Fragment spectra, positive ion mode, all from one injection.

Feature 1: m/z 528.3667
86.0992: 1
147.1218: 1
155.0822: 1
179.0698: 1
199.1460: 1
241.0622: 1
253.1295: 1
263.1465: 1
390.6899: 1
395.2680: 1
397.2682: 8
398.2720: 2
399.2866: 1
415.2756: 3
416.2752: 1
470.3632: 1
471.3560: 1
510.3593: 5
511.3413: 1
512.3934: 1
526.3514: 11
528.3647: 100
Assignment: Ion formula C30H51NNaO5+; adduct and structure open. This scan alone may not settle the call. Retention 372 s.

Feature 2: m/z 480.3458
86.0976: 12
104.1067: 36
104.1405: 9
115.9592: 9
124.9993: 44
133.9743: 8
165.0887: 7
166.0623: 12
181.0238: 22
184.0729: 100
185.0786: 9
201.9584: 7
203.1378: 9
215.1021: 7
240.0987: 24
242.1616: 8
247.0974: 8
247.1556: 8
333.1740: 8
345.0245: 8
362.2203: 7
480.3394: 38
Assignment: Tentatively the lipid LPC O-16:1 (C24H50NO6P, [M+H]+). Retention 405 s.
Peaks:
- 480.3394 = precursor
- 240.0987 = C8H19NO5P+
- 184.0729 = C5H15NO4P+
- 166.0623 = C5H13NO3P+
- 124.9993 = C2H6O4P+
- 104.1067 = C5H14NO+

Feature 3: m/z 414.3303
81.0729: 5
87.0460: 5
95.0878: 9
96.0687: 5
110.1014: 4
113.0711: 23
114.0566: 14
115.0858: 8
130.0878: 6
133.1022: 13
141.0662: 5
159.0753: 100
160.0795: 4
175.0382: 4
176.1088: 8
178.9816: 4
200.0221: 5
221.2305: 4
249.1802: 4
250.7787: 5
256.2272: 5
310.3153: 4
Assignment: Ion C22H44N3O4+, likely [M+H]+ of C22H43N3O4; structure open. Retention 406 s.
Peaks:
- 256.2272 = C15H30NO2+
- 249.1802 = C11H25N2O4+
- 175.0382 = C10H7O3+
- 159.0753 = C6H11N2O3+
- 141.0662 = C6H9N2O2+
- 115.0858 = C5H11N2O+
- 113.0711 = C5H9N2O+

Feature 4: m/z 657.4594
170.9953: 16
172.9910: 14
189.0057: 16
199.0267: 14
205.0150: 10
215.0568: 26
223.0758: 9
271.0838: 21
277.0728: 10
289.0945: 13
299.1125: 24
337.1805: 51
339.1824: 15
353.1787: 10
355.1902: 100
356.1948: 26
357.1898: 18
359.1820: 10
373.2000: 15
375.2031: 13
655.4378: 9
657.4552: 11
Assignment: Ranked ion formulas (unconfirmed): C35H66N2O7P+ (score 0.29, explains 96%). Retention 426 s.

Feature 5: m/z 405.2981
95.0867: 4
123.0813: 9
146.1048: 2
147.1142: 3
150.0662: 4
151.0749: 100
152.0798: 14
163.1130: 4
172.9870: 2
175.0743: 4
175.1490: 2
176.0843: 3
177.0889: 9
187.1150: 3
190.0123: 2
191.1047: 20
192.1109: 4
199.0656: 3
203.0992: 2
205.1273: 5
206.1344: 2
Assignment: Ion C25H41O4+, likely [M+H]+ of C25H40O4; structure open. This scan alone may not settle the call. Retention 449 s.
Peaks:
- 175.0743 = C11H11O2+
- 151.0749 = C9H11O2+
Chance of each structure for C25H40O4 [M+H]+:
- 11'-Carboxy-gamma-chromanol, Cc1c(O)cc2c(c1C)OC(C)(CCCC(C)CCCC(C)CCC(=O)O)CC2: 0.50
- not listed: 0.50

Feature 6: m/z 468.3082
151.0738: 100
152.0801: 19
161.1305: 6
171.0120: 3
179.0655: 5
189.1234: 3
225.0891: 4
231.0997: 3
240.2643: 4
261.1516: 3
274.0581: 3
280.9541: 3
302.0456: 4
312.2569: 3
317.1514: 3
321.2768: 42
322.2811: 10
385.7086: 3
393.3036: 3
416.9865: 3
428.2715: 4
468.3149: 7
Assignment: Ion formula C27H43NNaO4+; adduct and structure open. Another ion of the same compound would help confirm this. Retention 457 s.

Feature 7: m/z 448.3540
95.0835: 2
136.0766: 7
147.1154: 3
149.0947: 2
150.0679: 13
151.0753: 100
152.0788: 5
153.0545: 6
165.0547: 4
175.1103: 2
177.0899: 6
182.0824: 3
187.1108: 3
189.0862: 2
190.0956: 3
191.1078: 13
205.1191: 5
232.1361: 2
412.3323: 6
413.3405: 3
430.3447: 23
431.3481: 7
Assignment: Precursor loses H2O to 430.3447. Small ions: 153.0545 C8H9O3+. Ranked ion formulas (unconfirmed): C24H51NO4P+ (score 0.48, explains 53%); C26H46N3O3+ (score 0.10, explains 57%). Retention 458 s.

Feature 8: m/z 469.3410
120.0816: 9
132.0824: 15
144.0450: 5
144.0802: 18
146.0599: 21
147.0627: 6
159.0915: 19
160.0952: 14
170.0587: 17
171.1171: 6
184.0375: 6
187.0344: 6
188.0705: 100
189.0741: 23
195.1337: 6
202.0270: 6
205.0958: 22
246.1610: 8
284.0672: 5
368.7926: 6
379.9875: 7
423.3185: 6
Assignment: Probably FA 18:1 amide of tryptophan, C29H44N2O3, as [M+H]+. Retention 486 s.
Peaks:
- 188.0705 = C11H10NO2+
- 171.1171 = C13H15+
- 159.0915 = C10H11N2+
- 146.0599 = C9H8NO+
- 144.0802 = C10H10N+
- 144.0450 = C9H6NO+
- 120.0816 = C8H10N+

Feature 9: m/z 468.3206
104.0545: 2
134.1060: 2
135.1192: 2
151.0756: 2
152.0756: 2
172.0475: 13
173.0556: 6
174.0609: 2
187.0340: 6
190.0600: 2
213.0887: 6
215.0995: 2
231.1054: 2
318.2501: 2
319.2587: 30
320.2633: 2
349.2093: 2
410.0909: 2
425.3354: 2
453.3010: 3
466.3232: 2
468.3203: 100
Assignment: Small ions: 173.0556 C6H9N2O4+, 151.0756 C9H11O2+. Retention 495 s.

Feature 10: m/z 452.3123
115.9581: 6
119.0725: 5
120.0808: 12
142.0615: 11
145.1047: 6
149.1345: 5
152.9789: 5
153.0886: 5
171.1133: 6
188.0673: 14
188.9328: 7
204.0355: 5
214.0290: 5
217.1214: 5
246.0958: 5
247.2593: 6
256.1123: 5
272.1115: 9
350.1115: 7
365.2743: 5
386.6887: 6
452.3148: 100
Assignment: Ion formula C27H43NNaO3+; adduct and structure open. Another ion of the same compound would help confirm this. Retention 497 s.

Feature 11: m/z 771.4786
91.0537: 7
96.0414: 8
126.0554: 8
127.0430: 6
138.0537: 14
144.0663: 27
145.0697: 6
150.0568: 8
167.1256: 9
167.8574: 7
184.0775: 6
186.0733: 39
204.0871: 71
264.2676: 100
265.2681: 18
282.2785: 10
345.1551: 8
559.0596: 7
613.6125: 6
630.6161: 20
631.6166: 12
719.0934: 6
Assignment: Small ions: 126.0554 C6H8NO2+, 91.0537 C7H7+. Retention 527 s.

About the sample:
Source: Mus musculus
MS platform: impact
Method: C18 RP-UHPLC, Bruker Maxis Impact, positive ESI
Extract: methanol-water (1:1)
Health: healthy
Material: caecum tissue
Title: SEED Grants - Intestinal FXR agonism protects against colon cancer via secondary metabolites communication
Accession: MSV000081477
